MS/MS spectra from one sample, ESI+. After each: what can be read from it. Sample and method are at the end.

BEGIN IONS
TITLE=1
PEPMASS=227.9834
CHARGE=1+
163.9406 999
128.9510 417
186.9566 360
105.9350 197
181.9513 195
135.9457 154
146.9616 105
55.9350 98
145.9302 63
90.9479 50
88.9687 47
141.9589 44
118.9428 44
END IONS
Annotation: Reads as inorganic or metal-containing ion. RT 1.2 min.

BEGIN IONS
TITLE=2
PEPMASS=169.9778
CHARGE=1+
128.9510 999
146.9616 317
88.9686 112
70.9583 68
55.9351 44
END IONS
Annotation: Reads as inorganic or metal-containing ion. RT 1.6 min.

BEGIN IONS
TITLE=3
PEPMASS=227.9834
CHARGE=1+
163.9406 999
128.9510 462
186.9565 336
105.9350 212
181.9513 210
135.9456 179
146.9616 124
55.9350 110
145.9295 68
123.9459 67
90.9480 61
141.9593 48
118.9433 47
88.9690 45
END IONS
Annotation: Reads as inorganic or metal-containing ion. RT 2.9 min.

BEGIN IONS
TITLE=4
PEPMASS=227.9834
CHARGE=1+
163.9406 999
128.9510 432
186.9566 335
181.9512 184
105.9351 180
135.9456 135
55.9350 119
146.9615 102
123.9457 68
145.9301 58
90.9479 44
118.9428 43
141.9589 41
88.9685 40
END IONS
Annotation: Reads as inorganic or metal-containing ion. RT 3.7 min.

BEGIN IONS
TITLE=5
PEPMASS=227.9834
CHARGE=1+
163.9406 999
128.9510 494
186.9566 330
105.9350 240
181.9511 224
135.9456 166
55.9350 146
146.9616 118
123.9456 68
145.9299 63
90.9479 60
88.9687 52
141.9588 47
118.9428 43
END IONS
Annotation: Reads as inorganic or metal-containing ion. RT 4.5 min.

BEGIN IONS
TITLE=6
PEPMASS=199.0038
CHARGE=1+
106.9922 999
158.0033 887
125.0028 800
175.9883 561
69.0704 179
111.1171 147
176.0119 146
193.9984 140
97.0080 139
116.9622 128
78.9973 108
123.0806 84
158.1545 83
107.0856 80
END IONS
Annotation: Precursor loses C2H2O3 to 125.0028. RT 4.9 min.

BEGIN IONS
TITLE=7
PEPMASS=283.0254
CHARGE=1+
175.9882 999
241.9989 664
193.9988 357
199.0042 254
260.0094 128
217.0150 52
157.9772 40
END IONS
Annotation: Formula candidates: C7H13N2O6P2+ (88% of fragment height). RT 4.9 min.

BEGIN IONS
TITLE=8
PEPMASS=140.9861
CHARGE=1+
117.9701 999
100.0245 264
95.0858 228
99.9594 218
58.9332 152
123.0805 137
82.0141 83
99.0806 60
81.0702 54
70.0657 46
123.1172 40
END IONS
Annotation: No confident match or formula. RT 4.9 min.

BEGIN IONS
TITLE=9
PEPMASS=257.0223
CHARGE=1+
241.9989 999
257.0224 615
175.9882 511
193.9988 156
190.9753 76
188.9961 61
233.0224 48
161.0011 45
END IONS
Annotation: Formula candidates: C8H11ClFO6+ (97% of fragment height); C11H10ClO5+ (97% of fragment height). The first would be C8H10ClFO6 as [M+H]+. RT 4.9 min.

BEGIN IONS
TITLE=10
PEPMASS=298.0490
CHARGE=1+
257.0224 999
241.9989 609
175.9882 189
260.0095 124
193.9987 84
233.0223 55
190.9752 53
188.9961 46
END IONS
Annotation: Formula candidates: C13H13ClNO5+ (88% of fragment height). RT 5.0 min.

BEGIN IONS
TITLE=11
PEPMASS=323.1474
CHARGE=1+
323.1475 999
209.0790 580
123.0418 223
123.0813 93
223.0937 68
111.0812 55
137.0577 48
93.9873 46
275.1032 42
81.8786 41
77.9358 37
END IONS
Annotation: Ion C15H24NaO6+, likely [M+Na]+ of C15H24O6; structure open. RT 5.0 min.
Peak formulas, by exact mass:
111.0812: C7H11O+
123.0418: C5H8NaO2+
123.0813: C8H11O+
137.0577: C6H10NaO2+
209.0790: C9H14NaO4+
223.0937: C10H16NaO4+
323.1475: precursor

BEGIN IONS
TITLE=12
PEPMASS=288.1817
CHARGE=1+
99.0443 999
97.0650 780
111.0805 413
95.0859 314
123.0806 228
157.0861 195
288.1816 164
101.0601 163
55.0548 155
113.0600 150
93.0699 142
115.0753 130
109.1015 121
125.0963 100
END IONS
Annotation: Ion C14H26NO5+, likely [M+NH4]+ of C14H22O5; structure open. RT 5.1 min.
Peak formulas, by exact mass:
55.0548: C4H7+
93.0699: C7H9+
95.0859: C7H11+
97.0650: C6H9O+
99.0443: C5H7O2+
101.0601: C5H9O2+
109.1015: C8H13+
111.0805: C7H11O+
113.0600: C6H9O2+
115.0753: C6H11O2+
123.0806: C8H11O+
125.0963: C8H13O+
157.0861: C8H13O3+
288.1816: precursor

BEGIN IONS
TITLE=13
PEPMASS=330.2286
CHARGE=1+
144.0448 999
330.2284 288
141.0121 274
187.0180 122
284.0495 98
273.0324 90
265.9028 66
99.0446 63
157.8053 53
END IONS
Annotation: Best ion formula, uncertain: C17H32NO5+. RT 6.2 min.
Peak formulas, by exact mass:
99.0446: C5H7O2+
144.0448: C9H6NO+
330.2284: precursor

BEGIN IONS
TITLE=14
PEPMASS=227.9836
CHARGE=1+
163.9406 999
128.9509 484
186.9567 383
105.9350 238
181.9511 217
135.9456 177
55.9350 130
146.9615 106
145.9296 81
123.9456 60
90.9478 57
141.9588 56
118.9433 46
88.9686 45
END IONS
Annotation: Reads as inorganic or metal-containing ion. RT 6.8 min.

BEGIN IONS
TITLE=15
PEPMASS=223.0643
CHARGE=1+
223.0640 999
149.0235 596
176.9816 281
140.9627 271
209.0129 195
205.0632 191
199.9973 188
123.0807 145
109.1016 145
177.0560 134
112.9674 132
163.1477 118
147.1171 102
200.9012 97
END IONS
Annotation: No confident match or formula. RT 6.8 min.

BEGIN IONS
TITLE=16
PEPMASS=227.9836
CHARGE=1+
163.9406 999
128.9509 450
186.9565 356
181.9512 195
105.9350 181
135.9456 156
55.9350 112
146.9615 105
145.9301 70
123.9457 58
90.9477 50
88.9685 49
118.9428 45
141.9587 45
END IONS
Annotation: Reads as inorganic or metal-containing ion. RT 7.7 min.

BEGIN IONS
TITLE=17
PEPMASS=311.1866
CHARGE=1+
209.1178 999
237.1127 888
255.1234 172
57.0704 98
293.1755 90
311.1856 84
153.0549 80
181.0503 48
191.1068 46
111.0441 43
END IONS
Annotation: Ion C17H27O5+, likely [M+H]+ of C17H26O5; structure open. RT 7.9 min.
Peak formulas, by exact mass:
57.0704: C4H9+
111.0441: C6H7O2+
153.0549: C8H9O3+
181.0503: C9H9O4+
191.1068: C12H15O2+
209.1178: C12H17O3+
237.1127: C13H17O4+ (loss of C4H10O)
255.1234: C13H19O5+ (loss of C4H8)
293.1755: C17H25O4+ (loss of H2O)
311.1856: precursor

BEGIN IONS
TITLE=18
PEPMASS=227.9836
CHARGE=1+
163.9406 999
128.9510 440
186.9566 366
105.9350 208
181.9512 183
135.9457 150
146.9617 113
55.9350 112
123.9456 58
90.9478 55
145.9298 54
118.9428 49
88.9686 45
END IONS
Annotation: Reads as inorganic or metal-containing ion. RT 8.5 min.

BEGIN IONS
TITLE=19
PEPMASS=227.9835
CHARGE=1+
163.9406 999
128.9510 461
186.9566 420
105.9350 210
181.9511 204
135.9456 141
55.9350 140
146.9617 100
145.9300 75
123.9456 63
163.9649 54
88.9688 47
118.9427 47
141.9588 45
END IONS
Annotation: Reads as inorganic or metal-containing ion. RT 9.8 min.

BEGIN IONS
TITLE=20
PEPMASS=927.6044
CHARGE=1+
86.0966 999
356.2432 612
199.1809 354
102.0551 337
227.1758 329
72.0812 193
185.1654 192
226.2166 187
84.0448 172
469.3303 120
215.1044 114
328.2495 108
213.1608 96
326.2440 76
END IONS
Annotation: Ion C46H83N6O13+, likely [M+H]+ of C46H82N6O13; structure open. RT 10.4 min.
Peak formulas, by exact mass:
72.0812: C4H10N+
84.0448: C4H6NO+
86.0966: C5H12N+
102.0551: C4H8NO2+
185.1654: C10H21N2O+
199.1809: C11H23N2O+
213.1608: C11H21N2O2+
215.1044: C10H11N6+
226.2166: C14H28NO+
227.1758: C12H23N2O2+
326.2440: C17H32N3O3+
356.2432: C19H34NO5+

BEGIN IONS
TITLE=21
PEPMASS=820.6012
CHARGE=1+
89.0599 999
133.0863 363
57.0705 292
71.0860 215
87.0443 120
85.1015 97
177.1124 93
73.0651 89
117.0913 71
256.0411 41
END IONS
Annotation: Ion C40H86NO15+, likely [M+NH4]+ of C40H82O15; structure open. RT 10.5 min.
Peak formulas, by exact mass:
57.0705: C4H9+
71.0860: C5H11+
73.0651: C4H9O+
85.1015: C6H13+
87.0443: C4H7O2+
89.0599: C4H9O2+
117.0913: C6H13O2+
133.0863: C6H13O3+
177.1124: C8H17O4+
Ranked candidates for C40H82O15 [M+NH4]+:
CCCCCCCCCCCCOCCOCCOCCOCCOCCOCCOCCOCCOCCOCCOCCOCCOCCOCCO, p=30%
something else, p=70%

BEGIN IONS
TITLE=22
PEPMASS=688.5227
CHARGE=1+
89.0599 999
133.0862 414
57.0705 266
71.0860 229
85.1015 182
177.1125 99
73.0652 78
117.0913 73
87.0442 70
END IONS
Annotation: [M+NH4]+ of C34H70O12; a weak lead is CCCCCCCCCCCCOCCOCCOCCOCCOCCOCCOCCOCCOCCOCCOCCO or something close to it. Class: Organooxygen compounds. RT 10.5 min.
Peak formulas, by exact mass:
57.0705: C4H9+
71.0860: C5H11+
73.0652: C4H9O+
85.1015: C6H13+
87.0442: C4H7O2+
89.0599: C4H9O2+
117.0913: C6H13O2+
133.0862: C6H13O3+
177.1125: C8H17O4+
Ranked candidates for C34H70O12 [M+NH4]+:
CCCCCCCCCCCCOCCOCCOCCOCCOCCOCCOCCOCCOCCOCCOCCO, p=57%
something else, p=43%

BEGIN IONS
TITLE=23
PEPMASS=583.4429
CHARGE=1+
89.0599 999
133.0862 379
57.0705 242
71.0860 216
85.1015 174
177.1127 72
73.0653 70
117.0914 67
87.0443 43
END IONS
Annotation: Likely Polidocanol, CCCCCCCCCCCCOCCOCCOCCOCCOCCOCCOCCOCCOCCO or a close isomer (C30H62O10, [M+H]+). Class: Organooxygen compounds. RT 10.5 min.
Peak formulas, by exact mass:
57.0705: C4H9+
71.0860: C5H11+
73.0653: C4H9O+
85.1015: C6H13+
87.0443: C4H7O2+
89.0599: C4H9O2+
117.0914: C6H13O2+
133.0862: C6H13O3+
177.1127: C8H17O4+
Ranked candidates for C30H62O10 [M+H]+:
Polidocanol, CCCCCCCCCCCCOCCOCCOCCOCCOCCOCCOCCOCCOCCO, p=87%
something else, p=13%

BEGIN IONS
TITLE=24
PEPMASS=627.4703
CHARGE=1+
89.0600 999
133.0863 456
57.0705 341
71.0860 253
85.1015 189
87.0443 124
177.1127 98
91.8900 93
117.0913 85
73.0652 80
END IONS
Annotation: [M+H]+ of C32H66O11; a weak lead is CCCCCCCCCCCCOCCOCCOCCOCCOCCOCCOCCOCCOCCOCCO or something close to it. Class: Organooxygen compounds. RT 10.5 min.
Peak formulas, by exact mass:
57.0705: C4H9+
71.0860: C5H11+
73.0652: C4H9O+
85.1015: C6H13+
87.0443: C4H7O2+
89.0600: C4H9O2+
117.0913: C6H13O2+
133.0863: C6H13O3+
177.1127: C8H17O4+
Ranked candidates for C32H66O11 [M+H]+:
CCCCCCCCCCCCOCCOCCOCCOCCOCCOCCOCCOCCOCCOCCO, p=50%
CC(C)CC(C)CC(CC(C)C)OCCOCCOCCOCCOCCOCCOCCOCCOCCOCCO, p=5%
something else, p=45%

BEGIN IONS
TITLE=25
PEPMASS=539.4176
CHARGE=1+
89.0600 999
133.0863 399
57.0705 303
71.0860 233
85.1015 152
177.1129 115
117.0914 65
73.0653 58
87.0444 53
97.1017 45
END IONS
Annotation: Likely Octaethylene glycol monododecyl ether, CCCCCCCCCCCCOCCOCCOCCOCCOCCOCCOCCOCCO or a close isomer (C28H58O9, [M+H]+). Class: Organooxygen compounds. RT 10.5 min.
Peak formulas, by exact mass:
57.0705: C4H9+
71.0860: C5H11+
73.0653: C4H9O+
85.1015: C6H13+
87.0444: C4H7O2+
89.0600: C4H9O2+
97.1017: C7H13+
117.0914: C6H13O2+
133.0863: C6H13O3+
177.1129: C8H17O4+
Ranked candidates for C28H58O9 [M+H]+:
Octaethylene glycol monododecyl ether, CCCCCCCCCCCCOCCOCCOCCOCCOCCOCCOCCOCCO, p=72%
something else, p=28%

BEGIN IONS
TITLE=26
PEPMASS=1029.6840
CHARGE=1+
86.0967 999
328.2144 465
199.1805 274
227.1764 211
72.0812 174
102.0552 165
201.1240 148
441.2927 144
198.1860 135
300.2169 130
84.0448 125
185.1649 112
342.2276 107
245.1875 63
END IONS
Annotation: Best ion formula, uncertain: C50H93N8O14+. This ion alone may not settle the call. RT 10.5 min.
Peak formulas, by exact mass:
72.0812: C4H10N+
84.0448: C4H6NO+
86.0967: C5H12N+
102.0552: C4H8NO2+
185.1649: C10H21N2O+
198.1860: C12H24NO+
199.1805: C11H23N2O+
201.1240: C9H17N2O3+
227.1764: C12H23N2O2+
245.1875: C12H25N2O3+
300.2169: C16H30NO4+
328.2144: C18H26N5O+
342.2276: C18H32NO5+

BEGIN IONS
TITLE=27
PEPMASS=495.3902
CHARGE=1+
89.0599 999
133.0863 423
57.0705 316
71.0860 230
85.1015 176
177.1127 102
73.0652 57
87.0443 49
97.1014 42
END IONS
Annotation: [M+H]+ of C26H54O8; a weak lead is Dodecylheptaglycol, CCCCCCCCCCCCOCCOCCOCCOCCOCCOCCOCCO or something close to it. Class: Organooxygen compounds. RT 10.5 min.
Peak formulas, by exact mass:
57.0705: C4H9+
71.0860: C5H11+
73.0652: C4H9O+
85.1015: C6H13+
87.0443: C4H7O2+
89.0599: C4H9O2+
97.1014: C7H13+
133.0863: C6H13O3+
177.1127: C8H17O4+
Ranked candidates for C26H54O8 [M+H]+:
Dodecylheptaglycol, CCCCCCCCCCCCOCCOCCOCCOCCOCCOCCOCCO, p=51%
something else, p=49%

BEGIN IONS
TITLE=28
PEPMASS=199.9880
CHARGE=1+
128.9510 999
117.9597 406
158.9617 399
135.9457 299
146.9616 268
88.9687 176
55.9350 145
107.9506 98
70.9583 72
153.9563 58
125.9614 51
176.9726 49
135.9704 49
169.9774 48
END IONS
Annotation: Reads as inorganic or metal-containing ion. RT 10.6 min.

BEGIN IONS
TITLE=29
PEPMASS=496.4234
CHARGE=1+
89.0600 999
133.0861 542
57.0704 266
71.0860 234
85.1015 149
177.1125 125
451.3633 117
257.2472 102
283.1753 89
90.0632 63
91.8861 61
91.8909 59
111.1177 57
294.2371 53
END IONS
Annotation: [M+NH4]+ of C26H54O7; a weak lead is 3,6,9,12,15,18-Hexaoxadotriacontan-1-ol, CCCCCCCCCCCCCCOCCOCCOCCOCCOCCOCCO or something close to it. Class: Organooxygen compounds. RT 10.6 min.
Peak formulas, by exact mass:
57.0704: C4H9+
71.0860: C5H11+
85.1015: C6H13+
111.1177: C8H15+
257.2472: C16H33O2+
283.1753: C12H27O7+
451.3633: C24H51O7+ (loss of C2H7N)
Ranked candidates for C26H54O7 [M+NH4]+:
3,6,9,12,15,18-Hexaoxadotriacontan-1-ol, CCCCCCCCCCCCCCOCCOCCOCCOCCOCCOCCO, p=57%
something else, p=43%

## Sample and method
Source given for the study: AH 48
Mass spectrometer: Q Exactive
Study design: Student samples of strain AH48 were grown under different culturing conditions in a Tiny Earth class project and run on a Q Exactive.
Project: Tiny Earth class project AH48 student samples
